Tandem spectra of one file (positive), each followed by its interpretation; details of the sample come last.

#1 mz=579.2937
    80.933	4
    89.924	4
    109.065	5 C7H9O+
    123.042	40
    137.057	10 C6H10NaO2+
    150.186	6
    158.027	5
    169.014	6 C7H5O5+
    179.105	6 C9H16NaO2+
    193.083	8
    197.079	8 C8H14NaO4+
    209.079	11 C9H14NaO4+
    235.131	8 C12H20NaO3+
    237.111	10 C11H18NaO4+
    251.126	6 C12H20NaO4+
    301.142	100 C16H22NaO4+
    353.266	7
    363.283	6
    368.761	6
    377.268	7 C23H37O4+
-> Tentative composition C32H44NaO8+. (p = 0.80). tR 10.6 min.

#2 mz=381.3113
    81.070	6 C6H9+
    93.070	4 C7H9+
    95.086	6 C7H11+
    107.086	3
    109.101	4 C8H13+
    121.063	3
    121.101	5 C9H13+
    123.042	13
    123.080	3
    135.117	3
    137.058	6
    145.101	2
    163.073	2
    173.118	2
    177.088	4
    179.068	3
    179.105	2
    193.084	14
    195.099	6
    209.079	16
    210.185	100 C13H24NO+
    221.116	2
    223.094	5
    227.212	20 C13H27N2O+
    237.110	5
    251.088	3
    251.126	4
    267.121	3
    311.237	4
    323.148	4
    328.263	7 C22H34NO+
    329.248	16
    346.274	9 C22H36NO2+
    347.261	5
    364.285	8 C22H38NO3+
    381.307	9 C22H41N2O3+ precursor
-> Tentative composition C22H41N2O3+. The call may need more than this one scan. (p = 0.65). tR 9.2 min.

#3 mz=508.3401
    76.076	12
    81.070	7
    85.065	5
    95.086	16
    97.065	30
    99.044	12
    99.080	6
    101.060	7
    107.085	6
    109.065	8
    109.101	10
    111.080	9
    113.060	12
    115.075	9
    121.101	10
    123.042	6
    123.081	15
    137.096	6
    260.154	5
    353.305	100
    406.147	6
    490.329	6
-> Formula candidates: C25H51NO7P+, score 0.89. Top candidate: [M+H]+ of C25H50NO7P. Under C25H51NO7P+: fragment formulas: 490.329 C25H49NO6P+, 353.305 C22H41O3+, 137.096 C9H13O+, 121.101 C9H13+, 115.075 C6H11O2+, 113.060 C6H9O2+, 111.080 C7H11O+, 109.101 C8H13+, 109.065 C7H9O+, 107.085 C8H11+, 101.060 C5H9O2+, 99.080 C6H11O+, 99.044 C5H7O2+, 97.065 C6H9O+, 95.086 C7H11+, 85.065 C5H9O+, 81.070 C6H9+, 76.076 C3H10NO+. tR 10.6 min.

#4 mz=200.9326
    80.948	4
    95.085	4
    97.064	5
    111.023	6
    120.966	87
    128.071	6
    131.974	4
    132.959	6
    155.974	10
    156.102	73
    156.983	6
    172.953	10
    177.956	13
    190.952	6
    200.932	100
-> Reads as inorganic or metal-containing ion. (p = 0.80). tR 0.9 min.

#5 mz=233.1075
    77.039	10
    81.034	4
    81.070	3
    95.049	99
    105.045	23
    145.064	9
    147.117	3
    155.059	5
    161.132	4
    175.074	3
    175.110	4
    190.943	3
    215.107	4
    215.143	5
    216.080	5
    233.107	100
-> Ion C16H13N2+, likely [M+H]+ of C16H12N2; structure open. tR 10.1 min.

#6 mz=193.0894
    84.960	3
    99.044	4 C5H7O2+
    100.991	3
    102.970	1
    103.039	16 C4H7O3+
    113.060	6 C6H9O2+
    117.055	3
    119.002	2
    128.986	1
    131.070	100 C6H11O3+
    146.996	3
    152.057	11
    165.007	7
    174.992	1
    183.018	4
    193.089	4 C8H17O3S+ precursor
-> Ion C8H17O3S+, likely [M]+ of C8H17O3S; structure open. (p = 0.73). tR 0.9 min.
Structure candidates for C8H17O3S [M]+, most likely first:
COC(=O)CC(O)CC[S+](C)C (in silico): 14%
not listed: 86%

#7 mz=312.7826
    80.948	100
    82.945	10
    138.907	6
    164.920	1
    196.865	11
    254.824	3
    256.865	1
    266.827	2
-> Reads as inorganic or metal-containing ion. (p = 0.80). tR 0.7 min.

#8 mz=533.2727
    104.107	6
    113.060	5 C6H9O2+
    123.042	37
    136.907	4
    137.057	17 C6H10NaO2+
    151.074	4 C7H12NaO2+
    163.073	4 C8H12NaO2+
    181.083	5 C8H14NaO3+
    185.904	4
    193.085	5 C11H13O3+
    197.078	12 C8H14NaO4+
    211.094	4 C9H16NaO4+
    235.834	4
    237.109	7
    251.171	4
    255.119	7
    271.115	5 C11H20NaO6+
    303.243	4
    311.144	4
    381.898	4
    474.302	12
    533.272	100 C27H42NaO9+ precursor
-> Tentative composition C27H42NaO9+. (p = 0.80). tR 9.7 min.

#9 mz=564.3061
    86.097	14 C5H12N+
    91.054	2
    93.070	3
    95.086	3
    97.065	10 C6H9O+
    99.044	7 C5H7O2+
    104.107	100 C5H14NO+
    109.065	3
    111.080	2
    113.060	3
    115.075	4
    123.080	4
    139.075	2
    146.982	14 C2H5NaO4P+
    349.204	2
    459.337	2
    505.233	70 C25H39NaO7P+
    555.745	2
    564.306	12 C28H48NNaO7P+ precursor
-> Tentatively the lipid LPC 20:5 (C28H48NO7P, [M+Na]+). (p = 0.66). tR 9.8 min.

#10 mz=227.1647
    81.070	6 C6H9+
    83.086	6 C6H11+
    85.065	7 C5H9O+
    90.977	93
    93.070	11 C7H9+
    95.086	9 C7H11+
    99.044	13 C5H7O2+
    99.081	9 C6H11O+
    100.112	100
    107.085	9 C8H11+
    109.065	7 C7H9O+
    109.101	88 C8H13+
    119.085	6 C9H11+
    121.101	14 C9H13+
    123.081	42
    123.117	4 C9H15+
    125.096	24 C8H13O+
    127.075	6 C7H11O2+
    127.112	43 C8H15O+
    133.101	15 C10H13+
    135.080	7
    137.096	5 C9H13O+
    139.112	6 C9H15O+
    149.096	6 C10H13O+
    149.133	15 C11H17+
    151.112	35 C10H15O+
    153.091	5 C9H13O2+
    158.964	8
    167.107	4 C10H15O2+
    167.144	6 C11H19O+
    169.086	4
    169.123	6 C10H17O2+
    173.133	10 C13H17+
    191.143	15 C13H19O+
    209.153	21
    209.166	19
-> Ion C13H23O3+, likely [M+H]+ of C13H22O3; structure open. (p = 0.95). tR 4.9 min.

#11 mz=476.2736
    81.070	3
    85.029	3
    89.060	5 C4H9O2+
    93.070	4 C7H9+
    95.086	10 C7H11+
    97.065	21 C6H9O+
    99.044	17 C5H7O2+
    99.080	4 C6H11O+
    101.060	5 C5H9O2+
    107.086	5 C8H11+
    109.065	6 C7H9O+
    109.101	7 C8H13+
    111.080	10 C7H11O+
    111.133	3
    113.060	12 C6H9O2+
    115.076	4
    120.966	10
    121.101	4
    123.042	4
    123.081	18
    125.097	3
    131.070	4 C6H11O3+
    133.086	5 C6H13O3+
    137.096	7 C9H13O+
    139.075	4
    140.067	4
    141.091	3
    155.106	3
    157.086	4
    164.008	4 C2H8NNaO4P+
    195.003	9 C3H9NaO6P+
    313.274	33 C19H37O3+
    353.266	5 C19H38NaO4+
    415.222	28 C19H37NaO6P+
    433.233	100 C19H39NaO7P+
    476.273	26 C21H44NNaO7P+ precursor
-> Tentatively the lipid LPE 16:0 (C21H44NO7P, [M+Na]+). This scan alone may not settle the call. (p = 0.70). tR 10.2 min.

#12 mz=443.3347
    95.086	7 C7H11+
    97.065	5 C6H9O+
    109.101	5 C8H13+
    111.081	5 C7H11O+
    113.060	4 C6H9O2+
    115.076	3 C6H11O2+
    123.042	48
    123.080	8
    123.117	5 C9H15+
    125.021	3
    137.058	19
    137.096	5 C9H13O+
    139.074	4 C6H12NaO2+
    151.073	9
    177.089	5
    179.069	11
    179.105	7
    181.084	11
    183.063	4
    193.083	8
    195.099	21
    197.079	16
    209.079	13
    221.116	4
    223.094	8
    235.131	10
    237.110	27
    251.126	5
    253.106	3
    255.121	9
    267.121	3
    271.114	4
    283.115	7
    295.152	22
    369.188	11
    443.334	100 C23H48NaO6+ precursor
-> Tentative composition C23H48NaO6+. Another ion of the same compound would help confirm this. (p = 0.63). tR 11.1 min.

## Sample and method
Organism listed for the study: Coral
Instrument: Q Exactive
Study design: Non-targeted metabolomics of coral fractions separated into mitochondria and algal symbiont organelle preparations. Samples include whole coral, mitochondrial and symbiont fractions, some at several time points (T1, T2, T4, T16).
Data set: Coral Organelles
Keywords: Coral, non-targted metabolomics
